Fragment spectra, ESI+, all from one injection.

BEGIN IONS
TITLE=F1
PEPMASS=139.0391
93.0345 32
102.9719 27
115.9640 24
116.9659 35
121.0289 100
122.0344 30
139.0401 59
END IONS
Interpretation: C7H7O3+; most likely C7H6O3 as [M+H]+. No structure assigned. A better scan would help confirm this. Retention time: 2.1 min.
Fragment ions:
  93.0345 = C6H5O+ loss of CH2O2
  121.0289 = C7H5O2+ loss of H2O
  139.0401 = precursor
Possible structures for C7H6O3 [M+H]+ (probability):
  Salicylic acid, O=C(O)c1ccccc1O, p=23%
  (3-hydroperoxycyclohexa-2,4-dien-1-ylidene)methanone, O=C=C1C=C(OO)C=CC1, p=4%
  not listed, p=73%

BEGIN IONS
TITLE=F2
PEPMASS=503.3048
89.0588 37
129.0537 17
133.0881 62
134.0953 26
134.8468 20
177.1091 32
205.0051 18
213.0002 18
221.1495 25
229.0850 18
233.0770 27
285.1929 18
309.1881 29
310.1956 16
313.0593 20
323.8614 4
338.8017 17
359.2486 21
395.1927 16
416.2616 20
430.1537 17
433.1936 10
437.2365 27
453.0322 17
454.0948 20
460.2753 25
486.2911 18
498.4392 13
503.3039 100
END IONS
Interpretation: The ion is C22H47O12+. A better scan would help confirm this. Some main peaks are unassigned, so the spectrum may be mixed. Retention time: 2.1 min.

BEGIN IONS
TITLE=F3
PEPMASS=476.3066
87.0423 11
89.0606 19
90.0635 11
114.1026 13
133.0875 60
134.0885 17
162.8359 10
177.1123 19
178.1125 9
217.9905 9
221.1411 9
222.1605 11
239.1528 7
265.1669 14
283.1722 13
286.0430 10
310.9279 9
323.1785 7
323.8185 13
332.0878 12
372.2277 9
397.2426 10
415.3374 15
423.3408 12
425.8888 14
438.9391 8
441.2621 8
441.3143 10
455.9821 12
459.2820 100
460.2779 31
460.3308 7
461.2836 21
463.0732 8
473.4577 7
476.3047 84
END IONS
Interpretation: Tentative composition C20H46NO11+. Likely class: Organooxygen compounds. Retention time: 2.1 min.
Fragment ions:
  89.0606 = C4H9O2+
  177.1123 = C8H17O4+
  397.2426 = C18H37O9+ loss of C2H9NO2
  459.2820 = C20H43O11+ loss of NH3
  460.2779 = C19H42NO11+ loss of CH4
  476.3047 = precursor

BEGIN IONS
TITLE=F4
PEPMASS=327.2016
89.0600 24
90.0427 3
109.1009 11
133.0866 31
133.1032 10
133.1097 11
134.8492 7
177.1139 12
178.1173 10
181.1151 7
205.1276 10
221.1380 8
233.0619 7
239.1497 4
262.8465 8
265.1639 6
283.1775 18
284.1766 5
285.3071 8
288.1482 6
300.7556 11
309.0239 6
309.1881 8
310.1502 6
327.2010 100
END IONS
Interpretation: heptaethylene glycol, OCCOCCOCCOCCOCCOCCOCCO or a close isomer (C14H30O8, [M+H]+). Retention time: 2.1 min.

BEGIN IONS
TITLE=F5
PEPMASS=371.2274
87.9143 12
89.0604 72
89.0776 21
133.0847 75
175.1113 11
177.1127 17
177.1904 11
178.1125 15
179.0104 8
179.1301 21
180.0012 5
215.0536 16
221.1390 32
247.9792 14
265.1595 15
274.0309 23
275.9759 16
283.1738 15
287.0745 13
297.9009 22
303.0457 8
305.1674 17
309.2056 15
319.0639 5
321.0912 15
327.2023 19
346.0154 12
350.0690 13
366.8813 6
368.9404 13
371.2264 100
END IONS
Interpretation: The ion is C16H35O9+. Retention time: 2.1 min.

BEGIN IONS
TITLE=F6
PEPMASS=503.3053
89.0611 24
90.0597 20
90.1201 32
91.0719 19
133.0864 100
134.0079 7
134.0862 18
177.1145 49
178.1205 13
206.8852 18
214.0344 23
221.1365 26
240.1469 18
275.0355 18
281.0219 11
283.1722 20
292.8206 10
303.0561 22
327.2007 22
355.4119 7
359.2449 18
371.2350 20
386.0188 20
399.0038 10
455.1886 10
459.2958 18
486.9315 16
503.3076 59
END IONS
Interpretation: Likely undecaethylene glycol, OCCOCCOCCOCCOCCOCCOCCOCCOCCOCCOCCO (C22H46O12, [M+H]+). Some main peaks are unassigned, so the spectrum may be mixed. Retention time: 2.1 min.

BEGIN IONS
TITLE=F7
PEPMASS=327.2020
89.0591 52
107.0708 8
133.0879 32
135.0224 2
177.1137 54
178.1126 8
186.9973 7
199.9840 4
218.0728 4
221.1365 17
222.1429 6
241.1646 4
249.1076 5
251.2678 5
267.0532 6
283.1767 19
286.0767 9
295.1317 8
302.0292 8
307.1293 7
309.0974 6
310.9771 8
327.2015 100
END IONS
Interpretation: The ion is C14H31O8+. A better scan would help confirm this. Retention time: 2.1 min.

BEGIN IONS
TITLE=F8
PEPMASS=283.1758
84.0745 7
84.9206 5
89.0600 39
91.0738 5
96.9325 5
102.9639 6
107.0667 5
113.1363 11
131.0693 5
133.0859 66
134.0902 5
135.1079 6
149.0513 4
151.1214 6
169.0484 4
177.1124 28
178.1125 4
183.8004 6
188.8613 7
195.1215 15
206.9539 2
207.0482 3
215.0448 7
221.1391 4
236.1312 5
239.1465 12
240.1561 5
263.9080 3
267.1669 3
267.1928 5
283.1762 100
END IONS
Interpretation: [M+H]+ of C12H26O7; best candidate, uncertain: Hexaethylene glycol, OCCOCCOCCOCCOCCOCCO. A better scan would help confirm this. Retention time: 2.2 min.
Fragment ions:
  89.0600 = C4H9O2+
  131.0693 = C6H11O3+
  133.0859 = C6H13O3+
  177.1124 = C8H17O4+
  195.1215 = C8H19O5+ loss of C4H8O2
  221.1391 = C10H21O5+ loss of C2H6O2
  283.1762 = precursor
Possible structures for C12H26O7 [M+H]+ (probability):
  Hexaethylene glycol, OCCOCCOCCOCCOCCOCCO, p=52%
  not listed, p=48%

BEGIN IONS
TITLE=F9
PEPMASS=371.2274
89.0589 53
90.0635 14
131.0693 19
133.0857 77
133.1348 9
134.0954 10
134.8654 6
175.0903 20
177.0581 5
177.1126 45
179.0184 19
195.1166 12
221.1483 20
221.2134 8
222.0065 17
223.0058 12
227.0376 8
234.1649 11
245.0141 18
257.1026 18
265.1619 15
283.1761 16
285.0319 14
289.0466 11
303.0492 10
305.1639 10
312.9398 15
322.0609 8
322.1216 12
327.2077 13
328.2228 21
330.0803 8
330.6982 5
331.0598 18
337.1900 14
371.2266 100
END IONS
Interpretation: The ion is C16H35O9+. Retention time: 2.2 min.

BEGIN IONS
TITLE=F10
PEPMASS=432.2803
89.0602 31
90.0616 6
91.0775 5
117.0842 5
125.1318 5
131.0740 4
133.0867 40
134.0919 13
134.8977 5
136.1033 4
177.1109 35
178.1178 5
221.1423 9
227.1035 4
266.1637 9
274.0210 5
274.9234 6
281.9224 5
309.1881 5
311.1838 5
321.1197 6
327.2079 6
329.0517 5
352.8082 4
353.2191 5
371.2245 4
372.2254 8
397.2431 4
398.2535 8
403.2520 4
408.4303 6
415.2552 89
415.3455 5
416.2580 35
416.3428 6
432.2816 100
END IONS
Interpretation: Likely Nonaethylene glycol, OCCOCCOCCOCCOCCOCCOCCOCCOCCO (C18H38O10, [M+NH4]+). Likely class: Organooxygen compounds. Retention time: 2.2 min.
Fragment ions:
  89.0602 = C4H9O2+
  125.1318 = C9H17+
  133.0867 = C6H13O3+
  177.1109 = C8H17O4+
  353.2191 = C16H33O8+ loss of C2H9NO2
  371.2245 = C16H35O9+ loss of C2H7NO
  372.2254 = C15H34NO9+ loss of C3H8O
  397.2431 = C18H37O9+ loss of H2O + NH3
  415.2552 = C18H39O10+ loss of NH3
  432.2816 = precursor
Possible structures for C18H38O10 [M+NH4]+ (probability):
  Nonaethylene glycol, OCCOCCOCCOCCOCCOCCOCCOCCOCCO, p=83%
  not listed, p=17%

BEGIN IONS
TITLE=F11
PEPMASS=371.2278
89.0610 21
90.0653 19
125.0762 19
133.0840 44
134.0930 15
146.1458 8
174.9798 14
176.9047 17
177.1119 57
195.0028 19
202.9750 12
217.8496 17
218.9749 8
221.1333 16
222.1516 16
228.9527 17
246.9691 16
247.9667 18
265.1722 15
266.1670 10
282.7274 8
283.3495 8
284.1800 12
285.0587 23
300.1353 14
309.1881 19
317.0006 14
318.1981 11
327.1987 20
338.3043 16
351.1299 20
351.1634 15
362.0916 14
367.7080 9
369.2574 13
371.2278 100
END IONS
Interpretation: Tentative composition C16H35O9+. Some main peaks are unassigned, so the spectrum may be mixed. Retention time: 2.2 min.

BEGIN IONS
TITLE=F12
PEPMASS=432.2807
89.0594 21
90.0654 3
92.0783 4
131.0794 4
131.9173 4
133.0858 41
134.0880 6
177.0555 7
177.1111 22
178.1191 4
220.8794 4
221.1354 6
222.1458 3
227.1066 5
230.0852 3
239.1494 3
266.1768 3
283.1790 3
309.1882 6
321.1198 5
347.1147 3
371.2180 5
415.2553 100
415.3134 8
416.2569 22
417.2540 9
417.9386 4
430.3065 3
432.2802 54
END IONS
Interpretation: Likely Nonaethylene glycol, OCCOCCOCCOCCOCCOCCOCCOCCOCCO (C18H38O10, [M+NH4]+). Retention time: 2.2 min.
Fragment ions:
  89.0594 = C4H9O2+
  133.0858 = C6H13O3+
  177.0555 = C10H9O3+
  177.1111 = C8H17O4+
  227.1066 = C15H15O2+
  415.2553 = C18H39O10+ loss of NH3
  432.2802 = precursor
Possible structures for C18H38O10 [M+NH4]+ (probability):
  Nonaethylene glycol, OCCOCCOCCOCCOCCOCCOCCOCCOCCO, p=83%
  not listed, p=17%

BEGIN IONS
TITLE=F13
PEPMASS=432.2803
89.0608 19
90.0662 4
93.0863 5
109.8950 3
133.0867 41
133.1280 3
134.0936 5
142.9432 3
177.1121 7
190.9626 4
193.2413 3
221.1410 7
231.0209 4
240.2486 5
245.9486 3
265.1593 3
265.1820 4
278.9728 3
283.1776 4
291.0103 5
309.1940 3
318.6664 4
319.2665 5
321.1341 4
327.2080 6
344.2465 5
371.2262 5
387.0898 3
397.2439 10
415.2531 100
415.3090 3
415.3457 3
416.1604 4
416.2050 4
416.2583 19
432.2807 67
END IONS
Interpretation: Likely Nonaethylene glycol, OCCOCCOCCOCCOCCOCCOCCOCCOCCO (C18H38O10, [M+NH4]+). Retention time: 2.2 min.
Fragment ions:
  89.0608 = C4H9O2+
  133.0867 = C6H13O3+
  177.1121 = C8H17O4+
  371.2262 = C16H35O9+ loss of C2H7NO
  397.2439 = C18H37O9+ loss of H2O + NH3
  415.2531 = C18H39O10+ loss of NH3
  432.2807 = precursor
Possible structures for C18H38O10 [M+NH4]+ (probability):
  Nonaethylene glycol, OCCOCCOCCOCCOCCOCCOCCOCCOCCO, p=83%
  not listed, p=17%

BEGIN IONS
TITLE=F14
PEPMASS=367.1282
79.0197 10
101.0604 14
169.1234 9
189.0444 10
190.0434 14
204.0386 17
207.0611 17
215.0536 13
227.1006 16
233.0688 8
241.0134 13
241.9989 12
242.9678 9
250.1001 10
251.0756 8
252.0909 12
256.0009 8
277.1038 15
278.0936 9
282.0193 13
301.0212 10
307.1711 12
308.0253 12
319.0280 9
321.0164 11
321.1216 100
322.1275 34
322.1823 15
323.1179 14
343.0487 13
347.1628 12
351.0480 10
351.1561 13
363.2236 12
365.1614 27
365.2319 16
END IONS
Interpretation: Losses from the precursor: CH2O2 to 321.1216. Small ions: 169.1234 C10H17O2+. Retention time: 2.2 min.

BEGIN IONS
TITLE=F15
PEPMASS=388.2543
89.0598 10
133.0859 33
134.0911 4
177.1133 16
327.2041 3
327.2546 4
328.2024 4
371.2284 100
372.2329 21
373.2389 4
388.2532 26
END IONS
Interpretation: Likely Octaethylene glycol, OCCOCCOCCOCCOCCOCCOCCOCCO (C16H34O9, [M+NH4]+). Likely class: Organooxygen compounds. Retention time: 2.3 min.
Fragment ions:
  89.0598 = C4H9O2+
  133.0859 = C6H13O3+
  177.1133 = C8H17O4+
  371.2284 = C16H35O9+ loss of NH3
  388.2532 = precursor
Possible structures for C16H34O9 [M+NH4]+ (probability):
  Octaethylene glycol, OCCOCCOCCOCCOCCOCCOCCOCCO, p=86%
  not listed, p=14%

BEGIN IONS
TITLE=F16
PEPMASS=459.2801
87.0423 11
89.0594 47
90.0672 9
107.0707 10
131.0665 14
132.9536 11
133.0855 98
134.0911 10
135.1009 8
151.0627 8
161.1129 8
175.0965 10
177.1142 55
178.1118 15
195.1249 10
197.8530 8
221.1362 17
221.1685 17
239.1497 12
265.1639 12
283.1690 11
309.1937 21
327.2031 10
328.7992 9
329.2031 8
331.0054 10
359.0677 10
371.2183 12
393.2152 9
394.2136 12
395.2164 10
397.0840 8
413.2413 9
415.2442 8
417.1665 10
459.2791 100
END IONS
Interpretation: The ion is C20H43O11+. Possibly formed in the source. Retention time: 2.3 min.

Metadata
Study organism: Homo sapiens
Instrument: maXis
Material: personal beauty product
Method: UPLC-Q-TOF maXis positive mode
Dataset: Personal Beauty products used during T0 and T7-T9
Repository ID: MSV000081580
